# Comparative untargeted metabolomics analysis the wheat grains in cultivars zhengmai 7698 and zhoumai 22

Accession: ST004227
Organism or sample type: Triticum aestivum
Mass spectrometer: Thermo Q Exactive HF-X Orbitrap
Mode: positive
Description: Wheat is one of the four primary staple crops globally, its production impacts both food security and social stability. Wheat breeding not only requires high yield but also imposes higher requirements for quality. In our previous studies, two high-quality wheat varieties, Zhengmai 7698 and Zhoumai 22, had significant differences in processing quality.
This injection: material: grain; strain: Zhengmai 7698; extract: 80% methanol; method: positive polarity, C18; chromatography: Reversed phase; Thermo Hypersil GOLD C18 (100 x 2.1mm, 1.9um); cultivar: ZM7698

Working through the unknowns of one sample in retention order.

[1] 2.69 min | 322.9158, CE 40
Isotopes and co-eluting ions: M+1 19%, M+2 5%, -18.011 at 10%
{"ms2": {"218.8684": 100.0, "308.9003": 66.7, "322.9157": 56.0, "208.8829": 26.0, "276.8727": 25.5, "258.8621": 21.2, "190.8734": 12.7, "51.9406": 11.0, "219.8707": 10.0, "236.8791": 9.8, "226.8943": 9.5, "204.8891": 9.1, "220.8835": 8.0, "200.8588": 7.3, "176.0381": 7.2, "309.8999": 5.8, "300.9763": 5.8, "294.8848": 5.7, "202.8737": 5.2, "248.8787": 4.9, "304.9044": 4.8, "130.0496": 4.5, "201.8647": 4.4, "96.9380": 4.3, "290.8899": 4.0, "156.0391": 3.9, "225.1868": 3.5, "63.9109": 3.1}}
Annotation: Likely inorganic or metal-containing ion.

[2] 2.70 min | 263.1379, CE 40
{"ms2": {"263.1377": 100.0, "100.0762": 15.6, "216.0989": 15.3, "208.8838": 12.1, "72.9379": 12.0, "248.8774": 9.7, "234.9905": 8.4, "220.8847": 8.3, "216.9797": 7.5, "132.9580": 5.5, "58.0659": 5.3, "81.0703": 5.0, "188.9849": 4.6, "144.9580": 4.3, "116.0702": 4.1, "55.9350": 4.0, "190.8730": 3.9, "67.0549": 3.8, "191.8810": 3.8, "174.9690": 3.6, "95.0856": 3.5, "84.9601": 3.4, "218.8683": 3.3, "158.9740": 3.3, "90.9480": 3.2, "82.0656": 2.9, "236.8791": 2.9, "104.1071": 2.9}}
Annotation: Best ion formula, uncertain: C12H20N2NaO3+. This ion alone may not settle the call. The spectrum may be mixed.

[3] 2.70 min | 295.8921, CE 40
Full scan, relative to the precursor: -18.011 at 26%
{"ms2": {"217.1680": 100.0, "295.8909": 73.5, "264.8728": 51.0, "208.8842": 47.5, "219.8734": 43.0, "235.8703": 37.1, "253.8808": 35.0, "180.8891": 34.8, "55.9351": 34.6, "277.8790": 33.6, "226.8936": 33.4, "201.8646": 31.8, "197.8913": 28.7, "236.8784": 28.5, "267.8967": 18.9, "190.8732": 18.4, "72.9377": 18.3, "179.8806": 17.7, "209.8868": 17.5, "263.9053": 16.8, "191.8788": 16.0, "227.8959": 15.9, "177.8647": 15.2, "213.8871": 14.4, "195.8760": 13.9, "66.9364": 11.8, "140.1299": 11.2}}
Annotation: Likely inorganic or metal-containing ion.

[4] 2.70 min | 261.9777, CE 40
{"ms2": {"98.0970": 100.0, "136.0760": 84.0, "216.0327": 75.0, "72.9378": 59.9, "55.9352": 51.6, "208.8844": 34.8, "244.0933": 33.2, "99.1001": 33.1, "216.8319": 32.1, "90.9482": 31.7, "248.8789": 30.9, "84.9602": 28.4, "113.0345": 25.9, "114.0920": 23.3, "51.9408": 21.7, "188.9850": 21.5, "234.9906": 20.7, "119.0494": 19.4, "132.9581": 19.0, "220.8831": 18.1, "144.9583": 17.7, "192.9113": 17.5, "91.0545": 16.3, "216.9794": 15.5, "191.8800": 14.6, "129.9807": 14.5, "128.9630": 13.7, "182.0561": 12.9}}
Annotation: Formula: undetermined. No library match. The spectrum may be mixed.

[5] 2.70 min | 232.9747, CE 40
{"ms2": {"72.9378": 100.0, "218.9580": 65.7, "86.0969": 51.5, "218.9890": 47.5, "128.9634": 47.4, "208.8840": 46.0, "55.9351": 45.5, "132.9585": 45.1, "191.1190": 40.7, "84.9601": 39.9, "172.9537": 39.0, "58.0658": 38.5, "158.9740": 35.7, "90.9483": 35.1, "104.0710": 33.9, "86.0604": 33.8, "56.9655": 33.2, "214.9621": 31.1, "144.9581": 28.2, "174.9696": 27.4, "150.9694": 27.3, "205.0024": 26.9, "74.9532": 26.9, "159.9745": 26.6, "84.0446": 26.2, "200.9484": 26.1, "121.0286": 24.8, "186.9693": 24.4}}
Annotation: Likely inorganic or metal-containing ion. The spectrum may be mixed.

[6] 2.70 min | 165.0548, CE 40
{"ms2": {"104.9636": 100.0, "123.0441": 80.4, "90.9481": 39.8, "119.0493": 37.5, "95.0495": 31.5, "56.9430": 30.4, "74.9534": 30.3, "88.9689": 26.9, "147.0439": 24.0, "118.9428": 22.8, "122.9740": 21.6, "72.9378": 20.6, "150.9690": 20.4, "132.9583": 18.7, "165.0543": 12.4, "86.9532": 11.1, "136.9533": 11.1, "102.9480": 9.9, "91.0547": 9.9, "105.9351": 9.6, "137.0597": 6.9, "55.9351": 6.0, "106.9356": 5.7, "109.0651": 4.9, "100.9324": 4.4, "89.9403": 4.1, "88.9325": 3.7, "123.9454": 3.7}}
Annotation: Likely inorganic or metal-containing ion. The spectrum may be mixed.

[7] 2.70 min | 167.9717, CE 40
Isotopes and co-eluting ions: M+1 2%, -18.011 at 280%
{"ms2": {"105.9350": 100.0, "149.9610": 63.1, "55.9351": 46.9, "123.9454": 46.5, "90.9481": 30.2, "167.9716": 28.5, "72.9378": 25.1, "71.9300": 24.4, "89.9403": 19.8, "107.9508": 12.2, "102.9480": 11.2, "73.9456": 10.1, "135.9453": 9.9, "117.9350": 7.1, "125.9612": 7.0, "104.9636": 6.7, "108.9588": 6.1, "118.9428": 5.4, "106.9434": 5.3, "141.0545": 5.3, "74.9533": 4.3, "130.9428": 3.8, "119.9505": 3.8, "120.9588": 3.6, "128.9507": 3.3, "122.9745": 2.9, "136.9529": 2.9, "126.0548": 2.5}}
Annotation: Likely inorganic or metal-containing ion.

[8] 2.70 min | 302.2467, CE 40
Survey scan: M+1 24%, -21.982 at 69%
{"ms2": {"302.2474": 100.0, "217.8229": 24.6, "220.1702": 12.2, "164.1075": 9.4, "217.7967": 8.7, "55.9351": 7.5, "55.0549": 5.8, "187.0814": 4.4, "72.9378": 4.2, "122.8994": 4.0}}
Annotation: Best ion formula, uncertain: C20H32NO+. A better scan would help confirm this.

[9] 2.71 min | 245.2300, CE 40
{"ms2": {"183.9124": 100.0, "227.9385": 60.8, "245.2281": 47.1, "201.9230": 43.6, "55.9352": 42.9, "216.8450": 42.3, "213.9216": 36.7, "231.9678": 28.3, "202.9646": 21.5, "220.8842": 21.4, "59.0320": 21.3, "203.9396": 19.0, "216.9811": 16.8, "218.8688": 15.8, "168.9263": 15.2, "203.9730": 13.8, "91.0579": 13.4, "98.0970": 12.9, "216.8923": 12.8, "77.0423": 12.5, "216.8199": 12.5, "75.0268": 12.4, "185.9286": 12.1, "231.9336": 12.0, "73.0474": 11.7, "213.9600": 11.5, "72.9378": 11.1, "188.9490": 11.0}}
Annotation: Formula: undetermined. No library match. The spectrum may be mixed.

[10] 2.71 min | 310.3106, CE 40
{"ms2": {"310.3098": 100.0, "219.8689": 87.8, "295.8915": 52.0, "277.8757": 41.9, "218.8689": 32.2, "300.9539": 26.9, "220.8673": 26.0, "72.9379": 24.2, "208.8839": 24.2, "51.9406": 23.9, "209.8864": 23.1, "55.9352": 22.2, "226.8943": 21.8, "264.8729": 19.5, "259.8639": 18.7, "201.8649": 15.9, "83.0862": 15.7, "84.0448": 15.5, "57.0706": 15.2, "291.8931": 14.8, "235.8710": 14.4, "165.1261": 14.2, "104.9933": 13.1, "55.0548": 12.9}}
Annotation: Best ion formula, uncertain: C20H40NO+. A better scan would help confirm this. Some main peaks are unassigned, so the spectrum may be mixed. The spectrum may be mixed.

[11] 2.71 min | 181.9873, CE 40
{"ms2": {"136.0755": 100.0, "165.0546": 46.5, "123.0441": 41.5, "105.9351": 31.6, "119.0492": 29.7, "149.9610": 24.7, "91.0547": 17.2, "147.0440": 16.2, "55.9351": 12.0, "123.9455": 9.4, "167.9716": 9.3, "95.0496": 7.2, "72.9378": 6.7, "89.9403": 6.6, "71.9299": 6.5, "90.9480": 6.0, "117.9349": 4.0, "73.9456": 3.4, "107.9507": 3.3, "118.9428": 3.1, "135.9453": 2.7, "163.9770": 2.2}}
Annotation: Likely inorganic or metal-containing ion. The spectrum may be mixed.

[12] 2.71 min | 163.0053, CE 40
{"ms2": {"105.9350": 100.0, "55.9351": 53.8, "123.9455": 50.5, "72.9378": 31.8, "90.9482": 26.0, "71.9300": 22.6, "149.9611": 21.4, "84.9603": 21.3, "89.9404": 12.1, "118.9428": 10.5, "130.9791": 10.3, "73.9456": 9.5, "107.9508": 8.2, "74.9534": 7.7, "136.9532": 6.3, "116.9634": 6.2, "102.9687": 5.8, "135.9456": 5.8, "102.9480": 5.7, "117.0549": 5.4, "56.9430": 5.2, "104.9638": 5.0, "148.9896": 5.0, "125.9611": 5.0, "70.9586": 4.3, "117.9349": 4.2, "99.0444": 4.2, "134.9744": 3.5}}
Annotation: Likely inorganic or metal-containing ion. The spectrum may be mixed.

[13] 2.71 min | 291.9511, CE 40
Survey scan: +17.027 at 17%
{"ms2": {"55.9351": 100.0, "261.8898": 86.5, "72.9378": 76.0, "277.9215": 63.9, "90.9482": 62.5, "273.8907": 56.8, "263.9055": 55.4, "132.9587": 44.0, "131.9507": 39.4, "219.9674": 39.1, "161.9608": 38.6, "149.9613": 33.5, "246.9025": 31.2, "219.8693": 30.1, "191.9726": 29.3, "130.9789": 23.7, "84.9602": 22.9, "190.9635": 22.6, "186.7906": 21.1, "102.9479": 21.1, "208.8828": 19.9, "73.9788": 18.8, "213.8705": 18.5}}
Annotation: Likely inorganic or metal-containing ion.

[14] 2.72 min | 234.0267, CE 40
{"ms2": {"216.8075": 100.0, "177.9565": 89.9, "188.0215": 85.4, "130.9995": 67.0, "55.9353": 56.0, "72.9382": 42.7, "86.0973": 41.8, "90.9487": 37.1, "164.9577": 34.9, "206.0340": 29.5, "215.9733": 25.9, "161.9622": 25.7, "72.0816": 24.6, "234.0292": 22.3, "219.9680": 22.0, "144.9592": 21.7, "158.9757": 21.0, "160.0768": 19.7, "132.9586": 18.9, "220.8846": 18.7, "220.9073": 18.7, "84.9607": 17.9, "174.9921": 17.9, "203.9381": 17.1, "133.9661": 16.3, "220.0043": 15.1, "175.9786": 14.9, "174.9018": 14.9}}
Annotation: Likely inorganic or metal-containing ion. The spectrum may be mixed.

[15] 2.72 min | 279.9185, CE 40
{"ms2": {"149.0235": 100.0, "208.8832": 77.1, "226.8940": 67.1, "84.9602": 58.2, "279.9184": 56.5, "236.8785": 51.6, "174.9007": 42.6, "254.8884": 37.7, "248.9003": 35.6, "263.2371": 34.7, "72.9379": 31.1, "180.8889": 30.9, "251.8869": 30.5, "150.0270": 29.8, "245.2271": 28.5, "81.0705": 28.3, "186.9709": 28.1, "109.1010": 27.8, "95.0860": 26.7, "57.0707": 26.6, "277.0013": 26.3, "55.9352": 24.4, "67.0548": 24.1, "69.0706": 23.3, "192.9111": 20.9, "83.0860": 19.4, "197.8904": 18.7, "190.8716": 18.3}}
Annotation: Mass differences fit C2H4 to 251.8869. By mass alone: 69.0706 C5H9+, 67.0548 C5H7+, 57.0707 C4H9+. Formula: undetermined. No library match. The spectrum may be mixed.
